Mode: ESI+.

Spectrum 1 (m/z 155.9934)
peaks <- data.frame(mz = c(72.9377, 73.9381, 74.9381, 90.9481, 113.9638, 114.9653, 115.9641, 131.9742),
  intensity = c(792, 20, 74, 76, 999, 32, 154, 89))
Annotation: Likely inorganic or metal-containing ion. Estimated probability 0.80. Elutes at 358 s.

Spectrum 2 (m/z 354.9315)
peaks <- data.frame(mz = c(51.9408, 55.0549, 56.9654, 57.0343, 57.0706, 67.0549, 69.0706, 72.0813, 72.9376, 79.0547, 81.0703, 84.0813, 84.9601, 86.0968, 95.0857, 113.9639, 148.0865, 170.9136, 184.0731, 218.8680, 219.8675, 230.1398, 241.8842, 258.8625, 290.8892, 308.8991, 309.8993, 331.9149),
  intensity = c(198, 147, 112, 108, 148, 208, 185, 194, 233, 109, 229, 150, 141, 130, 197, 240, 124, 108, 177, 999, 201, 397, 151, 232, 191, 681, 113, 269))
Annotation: Likely inorganic or metal-containing ion. Estimated probability 0.80. Elutes at 356 s.

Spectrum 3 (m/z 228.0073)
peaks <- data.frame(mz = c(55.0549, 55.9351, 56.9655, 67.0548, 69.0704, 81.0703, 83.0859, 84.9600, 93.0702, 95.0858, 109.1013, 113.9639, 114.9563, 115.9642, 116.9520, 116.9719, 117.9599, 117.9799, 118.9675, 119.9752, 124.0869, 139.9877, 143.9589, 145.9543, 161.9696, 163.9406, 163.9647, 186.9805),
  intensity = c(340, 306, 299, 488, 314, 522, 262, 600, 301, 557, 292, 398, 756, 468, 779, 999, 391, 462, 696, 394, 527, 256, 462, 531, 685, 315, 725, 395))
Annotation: Likely inorganic or metal-containing ion. Estimated probability 0.80. Elutes at 358 s.

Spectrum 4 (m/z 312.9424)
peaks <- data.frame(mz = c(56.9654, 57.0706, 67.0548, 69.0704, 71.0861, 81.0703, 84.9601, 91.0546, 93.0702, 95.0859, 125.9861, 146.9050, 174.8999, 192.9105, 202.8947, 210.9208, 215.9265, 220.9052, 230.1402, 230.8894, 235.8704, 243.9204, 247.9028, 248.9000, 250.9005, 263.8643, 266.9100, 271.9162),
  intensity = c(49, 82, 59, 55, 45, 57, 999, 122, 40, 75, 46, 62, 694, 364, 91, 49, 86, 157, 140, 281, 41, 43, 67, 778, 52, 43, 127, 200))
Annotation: Likely inorganic or metal-containing ion. Estimated probability 0.80. Elutes at 356 s.

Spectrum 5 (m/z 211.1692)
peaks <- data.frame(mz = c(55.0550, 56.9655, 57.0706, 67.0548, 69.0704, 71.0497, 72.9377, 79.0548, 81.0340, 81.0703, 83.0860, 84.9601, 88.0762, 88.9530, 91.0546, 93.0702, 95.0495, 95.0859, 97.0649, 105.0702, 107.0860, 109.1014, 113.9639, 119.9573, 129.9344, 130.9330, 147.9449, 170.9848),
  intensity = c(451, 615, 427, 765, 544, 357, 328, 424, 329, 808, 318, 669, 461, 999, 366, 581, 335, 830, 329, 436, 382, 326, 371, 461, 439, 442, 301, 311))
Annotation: Fragments with one fitting formula: 109.1014 C8H13+, 107.0860 C8H11+, 97.0649 C6H9O+, 95.0859 C7H11+, 95.0495 C6H7O+, 93.0702 C7H9+, 83.0860 C6H11+, 81.0703 C6H9+, 81.0340 C5H5O+, 79.0548 C6H7+, 71.0497 C4H7O+, 69.0704 C5H9+, 67.0548 C5H7+, 57.0706 C4H9+, 55.0550 C4H7+. No formula scored well. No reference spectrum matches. Elutes at 356 s.

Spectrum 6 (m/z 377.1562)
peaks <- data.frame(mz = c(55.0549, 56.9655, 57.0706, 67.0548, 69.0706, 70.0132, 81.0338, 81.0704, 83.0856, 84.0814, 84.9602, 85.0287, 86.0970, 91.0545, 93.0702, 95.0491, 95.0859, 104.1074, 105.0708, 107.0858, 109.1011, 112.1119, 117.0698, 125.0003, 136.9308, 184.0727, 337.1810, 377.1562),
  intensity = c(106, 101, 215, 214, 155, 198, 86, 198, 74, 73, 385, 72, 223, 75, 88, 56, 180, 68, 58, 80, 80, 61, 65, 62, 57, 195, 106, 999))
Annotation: Fragments with one fitting formula: 117.0698 C9H9+, 112.1119 C7H14N+, 109.1011 C8H13+, 107.0858 C8H11+, 105.0708 C8H9+, 104.1074 C5H14NO+, 95.0859 C7H11+, 93.0702 C7H9+, 91.0545 C7H7+, 86.0970 C5H12N+, 85.0287 C4H5O2+, 84.0814 C5H10N+, 83.0856 C6H11+, 81.0704 C6H9+, 81.0338 C5H5O+, 69.0706 C5H9+, 67.0548 C5H7+, 57.0706 C4H9+, 55.0549 C4H7+. No formula scored well. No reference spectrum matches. Elutes at 356 s.

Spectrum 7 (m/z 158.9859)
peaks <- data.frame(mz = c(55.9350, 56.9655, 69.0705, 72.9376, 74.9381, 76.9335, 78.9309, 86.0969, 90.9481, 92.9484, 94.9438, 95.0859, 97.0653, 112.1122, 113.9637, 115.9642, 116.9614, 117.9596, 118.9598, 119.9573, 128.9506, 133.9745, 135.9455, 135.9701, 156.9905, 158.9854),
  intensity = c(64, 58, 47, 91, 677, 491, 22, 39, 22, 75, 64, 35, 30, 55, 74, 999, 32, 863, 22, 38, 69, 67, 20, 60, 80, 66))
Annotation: Likely inorganic or metal-containing ion. Estimated probability 0.80. Elutes at 357 s.

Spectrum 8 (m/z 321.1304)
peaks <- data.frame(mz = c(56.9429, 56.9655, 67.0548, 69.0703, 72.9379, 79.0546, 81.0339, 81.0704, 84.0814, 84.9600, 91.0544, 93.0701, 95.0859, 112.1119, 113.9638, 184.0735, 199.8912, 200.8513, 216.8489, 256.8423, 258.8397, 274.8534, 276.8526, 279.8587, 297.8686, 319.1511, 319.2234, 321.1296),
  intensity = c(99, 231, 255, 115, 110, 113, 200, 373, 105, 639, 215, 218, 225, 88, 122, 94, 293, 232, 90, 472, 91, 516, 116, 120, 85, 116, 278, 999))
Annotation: Fragments with one fitting formula: 112.1119 C7H14N+, 95.0859 C7H11+, 93.0701 C7H9+, 91.0544 C7H7+, 84.0814 C5H10N+, 81.0704 C6H9+, 81.0339 C5H5O+, 79.0546 C6H7+, 69.0703 C5H9+, 67.0548 C5H7+. No formula scored well. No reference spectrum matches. Elutes at 358 s.

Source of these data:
Mass spectrometer: Q Exactive
Method: C8 column, positive mode, Q Exactive
Run type: blank
Data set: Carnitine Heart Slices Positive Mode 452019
